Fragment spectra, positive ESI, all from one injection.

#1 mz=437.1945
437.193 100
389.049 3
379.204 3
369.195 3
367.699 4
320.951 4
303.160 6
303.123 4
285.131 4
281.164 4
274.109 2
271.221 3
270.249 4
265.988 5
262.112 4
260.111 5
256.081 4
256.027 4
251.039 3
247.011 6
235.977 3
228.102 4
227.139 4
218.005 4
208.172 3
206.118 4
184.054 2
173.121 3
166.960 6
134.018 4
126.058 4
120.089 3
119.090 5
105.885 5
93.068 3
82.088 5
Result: Best ion formula, uncertain: C24H30NaO6+. This scan alone may not settle the call. Eluted at 365 s.

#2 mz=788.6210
786.517 15
702.133 8
673.101 9
669.182 12
632.555 8 C40H74NO4+ (C4H13O4P lost)
630.048 8
629.968 9
618.787 8
613.946 9
605.555 26
603.905 10
600.783 10
581.150 10
554.929 9
540.974 10
537.959 11
486.994 11
420.102 10
402.984 10
389.092 8
371.153 8
370.028 8
363.928 11
352.282 10 C21H38NO3+
334.157 8
322.272 18 C20H36NO2+
305.181 11
185.091 8
185.072 24
184.071 100
184.013 11
183.022 8
175.133 11 C9H19O3+
168.038 10
167.994 9
135.007 14
Result: Best ion formula, uncertain: C44H87NO8P+. This scan alone may not settle the call. Estimated probability 0.88. Eluted at 392 s.

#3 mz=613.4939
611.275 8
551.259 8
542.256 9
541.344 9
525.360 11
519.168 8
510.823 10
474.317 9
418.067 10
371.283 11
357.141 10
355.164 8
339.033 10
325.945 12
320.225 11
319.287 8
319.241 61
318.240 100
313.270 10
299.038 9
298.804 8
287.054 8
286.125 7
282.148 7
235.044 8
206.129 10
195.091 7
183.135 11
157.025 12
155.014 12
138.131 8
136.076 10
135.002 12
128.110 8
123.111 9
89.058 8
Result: Small ions: 136.076 C8H10NO+, 89.058 C4H9O2+. Eluted at 412 s.

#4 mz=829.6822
774.571 8
739.569 7
717.352 7
713.450 8
696.251 6
690.639 7 C44H84NO4+ (C3H10NO3P lost)
689.650 11
633.655 7 C43H85O2+ (C4H9N2O5P lost)
631.618 8
630.617 8 C42H80NO2+ (C5H14NO5P lost)
627.565 6
615.316 7
601.826 6
574.479 7
551.142 6
546.347 8
526.282 6
490.889 6
465.239 6
462.273 6
448.339 6 C27H46NO4+
406.279 6
332.102 8
309.244 6
289.240 8
264.264 8
252.267 11 C17H34N+
186.072 8
185.075 19
184.073 100
184.043 7
158.959 7 C3N2O4P+
150.043 6
138.049 6
123.931 7
104.113 8
Result: Best ion formula, uncertain: C47H94N2O7P+. Eluted at 448 s.

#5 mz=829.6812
827.327 6
769.528 7
767.548 6
722.088 6
685.436 7
667.522 8
650.783 6
649.636 13
648.607 10
645.555 6 C38H78O5P+ (C9H16N2O2 lost)
632.625 18
620.628 6
619.593 7
488.311 7 C25H47NO6P+
481.387 7
384.401 6
366.104 6
316.992 8
283.030 7
265.268 7
264.266 16 C18H34N+
253.276 6
208.003 5
197.190 7 C13H25O+
190.043 6
185.071 6
184.073 100
183.997 6
167.165 6
149.095 6 C10H13O+
140.068 7
124.997 7 C4HN2O3+
120.075 7
110.078 7
108.982 7
66.991 6
Result: Best ion formula, uncertain: C47H94N2O7P+. Estimated probability 0.74. Eluted at 452 s.

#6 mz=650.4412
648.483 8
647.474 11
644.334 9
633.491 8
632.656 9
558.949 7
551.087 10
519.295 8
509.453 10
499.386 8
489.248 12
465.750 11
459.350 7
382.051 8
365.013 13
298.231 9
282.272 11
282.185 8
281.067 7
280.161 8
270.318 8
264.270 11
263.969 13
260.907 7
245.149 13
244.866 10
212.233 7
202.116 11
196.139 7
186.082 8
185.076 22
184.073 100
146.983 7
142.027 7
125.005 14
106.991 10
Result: Ion C33H65NO9P+, likely [M+H]+ of C33H64NO9P; structure open. Eluted at 473 s.

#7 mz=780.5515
780.545 9 precursor
776.594 4
758.562 8
725.466 5
722.555 5
716.900 5
642.540 6
635.578 5
599.475 4
598.519 5 C39H68NO3+ (C5H11O5P lost)
598.478 8
597.483 8
577.529 7
571.225 4
519.249 5
467.377 4
394.332 4 C24H44NO3+
390.308 5
347.682 5
341.347 4
314.079 5
275.209 4
249.259 5 C18H33+
201.176 5
186.078 7
185.078 13
184.072 100
146.981 7
138.050 4
131.079 4
120.968 6 C2H2O4P+
106.045 5
96.978 6
85.025 6
72.052 5
71.888 5
Result: Probably PC 36:5, C44H78NO8P, as [M+H]+. Estimated probability 0.78. Eluted at 498 s.

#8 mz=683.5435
681.342 7
680.548 6
679.501 4
668.545 5
625.283 5
615.223 7
542.400 5
537.356 7
534.241 5
497.283 5
495.267 4
485.010 5
458.290 4
434.326 7
391.279 5
374.300 8
363.295 5
354.265 13
353.329 6
353.269 100 C21H37O4+
339.217 5 C19H31O5+
337.410 5
303.067 5
297.308 4
296.281 6
292.291 6
258.108 6
249.127 5
244.201 8
201.927 8
200.934 5
184.070 12
177.111 7
169.197 7
168.063 5
131.043 6
Result: Composition C38H76NaO8+; not identified further. This scan alone may not settle the call. Estimated probability 0.93. Eluted at 504 s.

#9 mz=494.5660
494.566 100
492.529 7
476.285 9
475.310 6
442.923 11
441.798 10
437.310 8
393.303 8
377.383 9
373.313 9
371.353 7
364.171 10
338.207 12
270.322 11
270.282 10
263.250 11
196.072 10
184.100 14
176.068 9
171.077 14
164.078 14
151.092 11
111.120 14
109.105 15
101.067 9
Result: Best ion formula, uncertain: C34H72N+. This scan alone may not settle the call. Much of the strong signal is not assigned to this ion. Eluted at 525 s.

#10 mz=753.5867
753.590 19 precursor
749.573 7
697.472 7
696.515 15
694.512 26 C40H73NO6P+ (C3H9N lost)
599.492 8
584.466 7
582.339 7
572.533 12
571.524 18
571.467 9
570.523 23 C38H68NO2+ (C5H14NO4P lost)
513.211 7
455.341 11 C25H48N2O3P+
449.085 8
369.363 7
369.267 7
366.343 7
363.283 6
360.345 6 C21H46NO3+
338.291 7
337.275 7
284.289 7
282.283 7
259.204 8 C18H27O+
204.085 7
187.081 8
186.073 17
185.073 11
184.072 100
184.005 8
166.085 7 C9H12NO2+
159.112 7 C7H15N2O2+
146.976 6
109.100 7 C8H13+
86.091 7
Result: Best ion formula, uncertain: C43H82N2O6P+. This scan alone may not settle the call. Estimated probability 0.71. Eluted at 545 s.

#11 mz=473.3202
473.316 13 precursor
471.326 9
420.257 10
417.260 20
406.268 7
370.227 10
362.198 47
361.192 100 C21H30O3P+ (C8H16 lost)
361.082 11
344.181 7
325.221 9
307.153 10
306.204 12
306.138 22
305.131 90 C17H22O3P+ (C12H24 lost)
305.074 11
256.734 8
251.757 8
250.068 20
249.067 57
248.187 8
229.094 12
215.950 11
215.072 13
215.046 8
184.081 10
183.109 8
173.040 8
147.113 9
144.067 9
137.092 8
123.116 15 C9H15+
119.984 10
118.084 11
93.074 11
81.067 8
Result: Ion C29H46O3P+, likely [M+H]+ of C29H45O3P; structure open. Likely class: Benzene and substituted derivatives. This scan alone may not settle the call. Estimated probability 0.88. Eluted at 585 s.
Possible structures for C29H45O3P [M+H]+ (probability): CC(C)(C)c1ccc(OP(C)(=O)Oc2ccc(C(C)(C)C)cc2C(C)(C)C)c(C(C)(C)C)c1 0.22; bis(2,4-ditert-butylphenyl) methyl phosphite, COP(Oc1ccc(C(C)(C)C)cc1C(C)(C)C)Oc1ccc(C(C)(C)C)cc1C(C)(C)C 0.12; Cc1cc(C(C)(C)C)c(OP(O)Oc2ccc(C(C)(C)C)cc2C(C)(C)C)c(C(C)(C)C)c1 0.10; none of these 0.56

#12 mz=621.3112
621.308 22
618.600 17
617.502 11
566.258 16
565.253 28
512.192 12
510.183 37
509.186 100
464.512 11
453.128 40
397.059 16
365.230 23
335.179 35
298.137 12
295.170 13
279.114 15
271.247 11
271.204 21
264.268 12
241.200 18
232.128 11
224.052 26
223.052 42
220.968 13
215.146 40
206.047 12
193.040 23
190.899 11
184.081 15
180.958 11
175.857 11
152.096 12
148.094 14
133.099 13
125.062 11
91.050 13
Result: Composition C33H51O7P2+; not identified further. This scan alone may not settle the call. Eluted at 585 s.

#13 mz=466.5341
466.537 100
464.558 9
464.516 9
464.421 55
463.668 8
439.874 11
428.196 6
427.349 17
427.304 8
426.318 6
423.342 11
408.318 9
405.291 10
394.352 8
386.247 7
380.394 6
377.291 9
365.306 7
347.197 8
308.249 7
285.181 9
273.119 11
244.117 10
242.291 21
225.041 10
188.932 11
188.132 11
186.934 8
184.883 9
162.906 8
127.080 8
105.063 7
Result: Best ion formula, uncertain: C32H68N+. Much of the strong signal is not assigned to this ion. Eluted at 587 s.

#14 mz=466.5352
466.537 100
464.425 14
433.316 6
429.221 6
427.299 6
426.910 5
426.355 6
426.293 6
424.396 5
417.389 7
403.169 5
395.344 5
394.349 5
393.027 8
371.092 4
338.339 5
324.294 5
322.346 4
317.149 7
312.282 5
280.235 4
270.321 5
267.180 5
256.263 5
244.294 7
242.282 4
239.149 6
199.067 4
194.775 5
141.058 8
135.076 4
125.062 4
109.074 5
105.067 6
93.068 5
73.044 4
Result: Best ion formula, uncertain: C32H68N+. This scan alone may not settle the call. Eluted at 591 s.

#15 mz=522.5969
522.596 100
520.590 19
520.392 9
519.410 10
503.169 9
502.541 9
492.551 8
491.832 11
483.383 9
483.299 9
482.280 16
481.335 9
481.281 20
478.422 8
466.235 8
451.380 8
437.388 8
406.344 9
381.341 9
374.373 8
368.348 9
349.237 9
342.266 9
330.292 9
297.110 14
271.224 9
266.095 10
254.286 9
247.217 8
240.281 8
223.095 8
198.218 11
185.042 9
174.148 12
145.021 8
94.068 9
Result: Best ion formula, uncertain: C36H76N+. Eluted at 593 s.

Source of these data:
Organism listed for the study: Homo sapiens
Acquired on: maXis
Preparation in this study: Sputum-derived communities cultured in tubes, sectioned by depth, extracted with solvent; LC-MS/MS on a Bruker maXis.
Material: sputum culture section
Treatment: tobramycin
Title: 3D WinCF Tubes
MassIVE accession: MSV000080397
